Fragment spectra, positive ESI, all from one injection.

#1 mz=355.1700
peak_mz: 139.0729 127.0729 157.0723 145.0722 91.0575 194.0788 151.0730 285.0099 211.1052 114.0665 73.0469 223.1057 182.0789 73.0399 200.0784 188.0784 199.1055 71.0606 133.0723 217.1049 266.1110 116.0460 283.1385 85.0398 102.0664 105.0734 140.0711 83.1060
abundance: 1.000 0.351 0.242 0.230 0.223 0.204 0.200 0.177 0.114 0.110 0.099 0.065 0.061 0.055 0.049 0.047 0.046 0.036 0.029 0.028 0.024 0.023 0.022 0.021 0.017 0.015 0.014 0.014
Fragments with one fitting formula: 114.0665 C4H8N3O+, 73.0399 C2H5N2O+. Formula: undetermined. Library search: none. RT = 9.9 min

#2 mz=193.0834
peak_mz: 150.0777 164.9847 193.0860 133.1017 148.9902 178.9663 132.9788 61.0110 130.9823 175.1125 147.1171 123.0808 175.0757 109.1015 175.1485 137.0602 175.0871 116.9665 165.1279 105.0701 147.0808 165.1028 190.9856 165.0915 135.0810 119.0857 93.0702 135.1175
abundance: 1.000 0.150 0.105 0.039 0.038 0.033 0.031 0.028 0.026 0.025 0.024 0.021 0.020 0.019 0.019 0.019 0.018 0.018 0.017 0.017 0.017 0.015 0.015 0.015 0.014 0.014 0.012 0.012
Ion formula probably C9H14NaO3+. This spectrum alone may not be enough to confirm it. Some main peaks are unassigned, so the spectrum may be mixed. RT = 7.9 min

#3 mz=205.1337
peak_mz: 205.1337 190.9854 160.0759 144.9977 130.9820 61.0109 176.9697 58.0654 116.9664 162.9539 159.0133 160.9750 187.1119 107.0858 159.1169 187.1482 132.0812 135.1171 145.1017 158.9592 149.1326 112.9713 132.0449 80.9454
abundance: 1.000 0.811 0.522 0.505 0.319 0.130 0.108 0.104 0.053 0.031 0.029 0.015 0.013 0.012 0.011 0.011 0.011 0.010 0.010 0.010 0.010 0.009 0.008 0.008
Losses from the precursor: C2H7N to 160.0759. Composition C12H17N2O+; not identified further. This scan alone may not settle the call. RT = 6.3 min

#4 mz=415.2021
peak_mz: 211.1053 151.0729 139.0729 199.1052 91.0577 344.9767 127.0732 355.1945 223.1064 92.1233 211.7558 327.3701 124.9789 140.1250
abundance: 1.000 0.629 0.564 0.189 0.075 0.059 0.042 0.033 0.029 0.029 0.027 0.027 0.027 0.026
Ranked ion formulas (unconfirmed): C21H32N2NaO3S+ (score 0.09, explains 78%). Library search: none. RT = 6.2 min

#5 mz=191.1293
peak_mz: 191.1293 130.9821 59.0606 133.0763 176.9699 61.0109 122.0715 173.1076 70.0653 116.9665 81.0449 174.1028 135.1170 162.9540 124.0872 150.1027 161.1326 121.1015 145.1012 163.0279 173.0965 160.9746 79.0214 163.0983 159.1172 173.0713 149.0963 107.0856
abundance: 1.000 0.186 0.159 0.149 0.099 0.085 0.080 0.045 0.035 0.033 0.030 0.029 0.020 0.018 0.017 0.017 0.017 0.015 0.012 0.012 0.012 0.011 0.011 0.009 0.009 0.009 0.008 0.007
Losses from the precursor: NH3 to 174.1028. Assigned ions: 133.0763 C8H9N2+, 59.0606 C2H7N2+. Composition C10H15N4+; not identified further. Estimated probability 0.91. RT = 2.8 min

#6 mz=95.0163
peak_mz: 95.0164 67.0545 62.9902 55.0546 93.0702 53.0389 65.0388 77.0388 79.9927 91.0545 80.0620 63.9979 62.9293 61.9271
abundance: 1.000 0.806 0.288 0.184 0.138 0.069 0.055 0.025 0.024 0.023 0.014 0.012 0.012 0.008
Losses from the precursor: CH4O to 62.9902. C2H7O2S+; most likely C2H6O2S as [M+H]+. No structure assigned. RT = 4.7 min

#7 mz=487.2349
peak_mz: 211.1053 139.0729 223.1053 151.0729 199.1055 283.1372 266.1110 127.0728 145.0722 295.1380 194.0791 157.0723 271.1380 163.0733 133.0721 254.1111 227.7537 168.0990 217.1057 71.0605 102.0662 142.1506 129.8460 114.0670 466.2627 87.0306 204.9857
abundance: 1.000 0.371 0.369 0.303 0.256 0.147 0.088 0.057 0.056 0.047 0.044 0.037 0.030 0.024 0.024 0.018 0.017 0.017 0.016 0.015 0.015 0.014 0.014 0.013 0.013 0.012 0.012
Formula: undetermined. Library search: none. RT = 9.0 min

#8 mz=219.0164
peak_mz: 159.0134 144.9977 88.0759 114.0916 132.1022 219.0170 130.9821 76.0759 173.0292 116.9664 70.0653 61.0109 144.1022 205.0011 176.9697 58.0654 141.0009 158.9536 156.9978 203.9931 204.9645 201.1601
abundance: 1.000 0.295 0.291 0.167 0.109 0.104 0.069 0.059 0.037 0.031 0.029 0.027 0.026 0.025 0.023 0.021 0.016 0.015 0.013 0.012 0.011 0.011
Formula: undetermined. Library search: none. RT = 2.5 min

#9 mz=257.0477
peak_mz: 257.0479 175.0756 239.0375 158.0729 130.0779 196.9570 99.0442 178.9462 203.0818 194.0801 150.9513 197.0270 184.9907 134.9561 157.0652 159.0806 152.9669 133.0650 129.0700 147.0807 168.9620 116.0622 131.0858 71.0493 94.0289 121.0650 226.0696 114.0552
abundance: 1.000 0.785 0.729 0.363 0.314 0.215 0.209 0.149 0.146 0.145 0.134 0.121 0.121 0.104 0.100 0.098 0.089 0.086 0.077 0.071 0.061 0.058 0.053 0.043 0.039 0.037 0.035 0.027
Losses from the precursor: H2O to 239.0375, C2H4O2 to 197.0270. Assigned ions: 239.0375 C11H11O4S+, 197.0270 C9H9O3S+, 184.9907 C7H5O4S+, 175.0756 C11H11O2+, 157.0652 C11H9O+, 99.0442 C5H7O2+. C11H13O5S+; most likely C11H12O5S as [M+H]+. No structure assigned. Estimated probability 0.85. RT = 9.8 min.
Structure candidates for C11H12O5S [M+H]+, most likely first: CC(=O)CCC(=O)c1ccc(S(=O)(=O)O)cc1 (in silico): 10%; not listed: 90%

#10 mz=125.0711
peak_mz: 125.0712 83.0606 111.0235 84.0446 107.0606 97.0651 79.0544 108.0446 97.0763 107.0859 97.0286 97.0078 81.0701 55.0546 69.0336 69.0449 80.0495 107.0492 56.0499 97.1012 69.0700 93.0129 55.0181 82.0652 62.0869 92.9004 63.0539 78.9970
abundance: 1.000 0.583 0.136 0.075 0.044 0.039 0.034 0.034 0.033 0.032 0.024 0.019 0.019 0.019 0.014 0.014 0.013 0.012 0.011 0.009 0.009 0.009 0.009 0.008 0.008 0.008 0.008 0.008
Losses from the precursor: C2H2O to 83.0606. Peaks explained: 84.0446 C4H6NO+, 83.0606 C4H7N2+. C6H9N2O+; most likely C6H8N2O as [M+H]+. No structure assigned. Estimated probability 0.89. RT = 3.0 min.
Structure candidates for C6H8N2O [M+H]+, most likely first: 1-(1-methylimidazol-2-yl)ethanone, CC(=O)c1nccn1C: 6%; 1-(1,4-dihydropyrazin-2-yl)ethanone, CC(=O)C1=CNC=CN1: 3%; 1-(4-methyl-4H-pyrazol-3-yl)ethanone, CC(=O)C1=NN=CC1C: 3%; not listed: 88%

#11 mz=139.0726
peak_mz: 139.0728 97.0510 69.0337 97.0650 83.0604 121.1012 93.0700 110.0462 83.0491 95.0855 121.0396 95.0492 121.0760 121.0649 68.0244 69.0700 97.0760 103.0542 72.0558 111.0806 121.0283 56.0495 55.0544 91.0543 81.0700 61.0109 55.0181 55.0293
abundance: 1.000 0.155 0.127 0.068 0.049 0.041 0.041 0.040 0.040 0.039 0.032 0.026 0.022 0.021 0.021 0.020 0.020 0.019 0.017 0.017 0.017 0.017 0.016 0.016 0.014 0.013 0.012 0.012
Ion formula probably C4H7N6+. This spectrum alone may not be enough to confirm it. RT = 4.0 min

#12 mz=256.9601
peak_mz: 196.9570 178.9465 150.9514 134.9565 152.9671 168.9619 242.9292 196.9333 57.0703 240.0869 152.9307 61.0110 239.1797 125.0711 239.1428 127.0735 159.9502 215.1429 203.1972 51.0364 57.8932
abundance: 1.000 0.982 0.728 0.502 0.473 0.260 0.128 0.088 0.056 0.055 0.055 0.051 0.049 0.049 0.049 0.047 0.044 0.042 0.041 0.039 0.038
Reads as inorganic or metal-containing ion. Estimated probability 0.80. RT = 3.1 min

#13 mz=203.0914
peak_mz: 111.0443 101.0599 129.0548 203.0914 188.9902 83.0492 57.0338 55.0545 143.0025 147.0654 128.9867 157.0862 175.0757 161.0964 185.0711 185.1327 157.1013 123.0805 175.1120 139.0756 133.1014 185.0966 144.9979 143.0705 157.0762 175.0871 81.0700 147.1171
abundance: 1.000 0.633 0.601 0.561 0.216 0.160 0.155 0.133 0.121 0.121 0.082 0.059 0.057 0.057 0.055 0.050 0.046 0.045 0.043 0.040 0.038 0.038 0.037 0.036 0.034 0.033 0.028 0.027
Losses from the precursor: C6H10O4 to 57.0338. Fragments with one fitting formula: 157.0862 C8H13O3+, 147.0654 C6H11O4+, 129.0548 C6H9O3+, 111.0443 C6H7O2+, 101.0599 C5H9O2+, 83.0492 C5H7O+, 57.0338 C3H5O+, 55.0545 C4H7+. Ranked ion formulas (unconfirmed): C9H15O5+ (score 0.88, explains 64%). Top candidate: [M+H]+ of C9H14O5. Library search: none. RT = 10.0 min

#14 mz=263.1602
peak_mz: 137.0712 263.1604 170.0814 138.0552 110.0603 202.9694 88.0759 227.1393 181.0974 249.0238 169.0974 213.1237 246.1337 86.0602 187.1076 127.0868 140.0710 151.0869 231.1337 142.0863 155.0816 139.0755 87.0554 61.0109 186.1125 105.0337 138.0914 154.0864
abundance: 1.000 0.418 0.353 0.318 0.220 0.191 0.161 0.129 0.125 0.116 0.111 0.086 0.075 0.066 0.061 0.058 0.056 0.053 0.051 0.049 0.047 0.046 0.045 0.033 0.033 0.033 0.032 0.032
Losses from the precursor: 2 H2O to 227.1393. Fragment formulas: 170.0814 C8H12NO3+, 138.0552 C7H8NO2+, 137.0712 C7H9N2O+, 110.0603 C6H8NO+. Ion formula probably C11H23N2O5+. Estimated probability 0.87. RT = 4.9 min

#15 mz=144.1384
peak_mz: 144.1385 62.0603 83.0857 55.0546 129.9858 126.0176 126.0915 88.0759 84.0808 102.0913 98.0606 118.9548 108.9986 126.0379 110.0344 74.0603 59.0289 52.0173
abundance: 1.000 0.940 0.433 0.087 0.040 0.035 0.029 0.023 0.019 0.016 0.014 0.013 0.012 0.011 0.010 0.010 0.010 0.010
Fragments: 83.0857 C6H11+, 62.0603 C2H8NO+, 55.0546 C4H7+. C8H18NO+; most likely C8H17NO as [M+H]+. No structure assigned. Estimated probability 0.79. RT = 8.2 min.
Structure candidates for C8H17NO [M+H]+, most likely first: 2-(cyclohexylamino)ethanol, OCCNC1CCCCC1: 49%; not listed: 51%

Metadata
MS platform: Q Exactive HF
Sample: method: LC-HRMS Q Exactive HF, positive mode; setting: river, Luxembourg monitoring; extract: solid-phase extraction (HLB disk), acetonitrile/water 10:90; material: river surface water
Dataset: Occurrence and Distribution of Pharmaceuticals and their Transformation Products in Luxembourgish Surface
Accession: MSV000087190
